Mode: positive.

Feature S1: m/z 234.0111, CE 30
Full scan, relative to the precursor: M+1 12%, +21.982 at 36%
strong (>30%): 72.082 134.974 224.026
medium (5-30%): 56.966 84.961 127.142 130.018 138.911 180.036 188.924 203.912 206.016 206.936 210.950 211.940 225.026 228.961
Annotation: No confident formula. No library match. Retention 1.5 min.

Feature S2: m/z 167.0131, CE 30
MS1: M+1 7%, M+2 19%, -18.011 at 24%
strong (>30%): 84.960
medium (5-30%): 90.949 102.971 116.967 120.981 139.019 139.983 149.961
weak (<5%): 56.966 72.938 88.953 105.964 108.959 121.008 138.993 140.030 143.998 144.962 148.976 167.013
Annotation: Reads as inorganic or metal-containing ion. Retention 1.5 min.

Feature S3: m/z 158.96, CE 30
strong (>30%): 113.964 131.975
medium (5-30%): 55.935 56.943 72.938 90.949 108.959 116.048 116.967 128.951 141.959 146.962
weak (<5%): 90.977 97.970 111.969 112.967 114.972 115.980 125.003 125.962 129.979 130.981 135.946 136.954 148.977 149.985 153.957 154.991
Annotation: Reads as inorganic or metal-containing ion. Retention 1.6 min.

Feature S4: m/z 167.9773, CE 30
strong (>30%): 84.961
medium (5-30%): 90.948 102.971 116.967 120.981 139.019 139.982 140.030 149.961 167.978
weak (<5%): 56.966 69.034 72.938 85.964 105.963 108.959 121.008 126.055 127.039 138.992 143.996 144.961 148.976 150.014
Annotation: Reads as inorganic or metal-containing ion. Retention 1.5 min.

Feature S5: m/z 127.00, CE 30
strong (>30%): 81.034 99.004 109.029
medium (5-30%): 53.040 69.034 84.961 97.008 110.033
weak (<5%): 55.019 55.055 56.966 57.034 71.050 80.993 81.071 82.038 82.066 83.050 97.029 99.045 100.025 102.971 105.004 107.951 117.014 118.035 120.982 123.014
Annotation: No confident formula. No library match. The spectrum may be mixed. Retention 1.6 min.

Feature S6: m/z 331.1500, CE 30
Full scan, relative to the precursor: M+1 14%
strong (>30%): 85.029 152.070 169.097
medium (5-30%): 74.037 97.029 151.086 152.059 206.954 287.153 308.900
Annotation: Low-mass fragments fit 85.029 C4H5O2+. No confident formula. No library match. Retention 1.4 min.

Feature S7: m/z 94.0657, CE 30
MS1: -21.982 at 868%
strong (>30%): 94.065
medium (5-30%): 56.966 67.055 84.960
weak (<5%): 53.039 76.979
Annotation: Low-mass fragments fit 67.055 C5H7+, 53.039 C4H5+. No confident formula. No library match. Retention 1.4 min.

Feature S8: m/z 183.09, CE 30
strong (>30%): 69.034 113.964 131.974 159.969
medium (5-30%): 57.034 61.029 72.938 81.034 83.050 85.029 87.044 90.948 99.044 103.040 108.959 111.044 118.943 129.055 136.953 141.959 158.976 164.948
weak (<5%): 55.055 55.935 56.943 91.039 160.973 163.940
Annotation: Low-mass fragments fit 61.029 C2H5O2+. No confident formula. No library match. Retention 1.5 min.

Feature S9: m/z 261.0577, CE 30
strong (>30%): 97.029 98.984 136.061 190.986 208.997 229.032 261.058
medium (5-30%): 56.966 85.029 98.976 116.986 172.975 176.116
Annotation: Low-mass fragments fit 85.029 C4H5O2+. No confident formula. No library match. The spectrum may be mixed. Retention 1.4 min.

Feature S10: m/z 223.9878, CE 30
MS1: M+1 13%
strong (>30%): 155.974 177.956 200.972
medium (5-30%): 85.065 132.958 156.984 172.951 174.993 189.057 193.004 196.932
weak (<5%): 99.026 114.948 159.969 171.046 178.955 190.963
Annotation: Reads as inorganic or metal-containing ion. Retention 1.5 min.

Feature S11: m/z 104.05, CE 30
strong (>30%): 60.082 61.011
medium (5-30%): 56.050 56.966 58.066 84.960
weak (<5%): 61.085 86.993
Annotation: No confident formula. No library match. Retention 1.5 min.

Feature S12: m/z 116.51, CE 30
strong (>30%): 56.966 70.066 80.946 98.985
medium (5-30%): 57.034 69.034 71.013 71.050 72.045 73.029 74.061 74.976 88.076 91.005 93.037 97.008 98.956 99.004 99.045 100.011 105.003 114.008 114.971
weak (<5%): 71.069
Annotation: No confident formula. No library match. The spectrum may be mixed. Retention 1.4 min.

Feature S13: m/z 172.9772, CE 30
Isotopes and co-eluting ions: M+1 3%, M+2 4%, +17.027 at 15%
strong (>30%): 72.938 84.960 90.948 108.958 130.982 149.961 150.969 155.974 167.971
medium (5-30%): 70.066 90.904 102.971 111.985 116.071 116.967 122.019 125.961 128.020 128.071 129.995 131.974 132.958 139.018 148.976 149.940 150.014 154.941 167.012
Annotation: Reads as inorganic or metal-containing ion. Retention 1.4 min.

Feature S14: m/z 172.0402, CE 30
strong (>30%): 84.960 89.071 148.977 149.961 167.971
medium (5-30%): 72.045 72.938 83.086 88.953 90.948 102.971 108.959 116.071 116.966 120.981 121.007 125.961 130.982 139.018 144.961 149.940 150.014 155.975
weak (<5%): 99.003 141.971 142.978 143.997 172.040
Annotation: No confident formula. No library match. The spectrum may be mixed. Retention 1.5 min.

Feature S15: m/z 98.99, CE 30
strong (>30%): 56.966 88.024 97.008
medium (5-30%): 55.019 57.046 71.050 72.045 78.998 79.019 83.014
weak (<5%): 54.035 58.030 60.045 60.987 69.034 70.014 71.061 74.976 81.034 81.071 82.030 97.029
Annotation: No confident formula. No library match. Retention 1.6 min.

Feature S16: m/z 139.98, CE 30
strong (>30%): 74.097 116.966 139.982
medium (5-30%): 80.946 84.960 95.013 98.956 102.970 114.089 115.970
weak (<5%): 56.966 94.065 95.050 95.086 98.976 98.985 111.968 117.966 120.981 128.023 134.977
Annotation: Reads as inorganic or metal-containing ion. The spectrum may be mixed. Retention 1.5 min.

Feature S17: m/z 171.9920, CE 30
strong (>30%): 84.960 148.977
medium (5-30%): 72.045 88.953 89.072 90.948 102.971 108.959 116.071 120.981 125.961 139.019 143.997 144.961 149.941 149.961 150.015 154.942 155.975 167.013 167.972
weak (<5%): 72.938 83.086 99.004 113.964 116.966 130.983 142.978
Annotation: Reads as inorganic or metal-containing ion. The spectrum may be mixed. Retention 1.5 min.

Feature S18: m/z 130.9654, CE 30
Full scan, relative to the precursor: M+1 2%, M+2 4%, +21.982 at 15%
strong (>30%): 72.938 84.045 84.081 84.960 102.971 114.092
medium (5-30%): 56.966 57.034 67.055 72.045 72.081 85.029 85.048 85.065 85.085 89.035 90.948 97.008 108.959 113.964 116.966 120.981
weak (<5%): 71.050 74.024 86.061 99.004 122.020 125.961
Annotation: No confident formula. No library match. Retention 1.4 min.

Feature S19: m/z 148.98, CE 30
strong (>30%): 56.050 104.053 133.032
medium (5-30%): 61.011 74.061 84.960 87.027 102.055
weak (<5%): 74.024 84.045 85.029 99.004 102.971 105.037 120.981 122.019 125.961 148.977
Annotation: No confident formula. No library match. Retention 1.5 min.

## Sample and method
Sample origin: Zea mays
Acquired on: Thermo Q Exactive Orbitrap
Run details: time: 16 days after pollination; material: Maize kernel; treatment: control temperature (normal day / normal night); method: positive mode; chromatography: Reversed phase; ACE Excel 2 C18-PFP (100 x 2.1mm, 2um)
Dataset: 2014 Biotron Experiment Metabolites
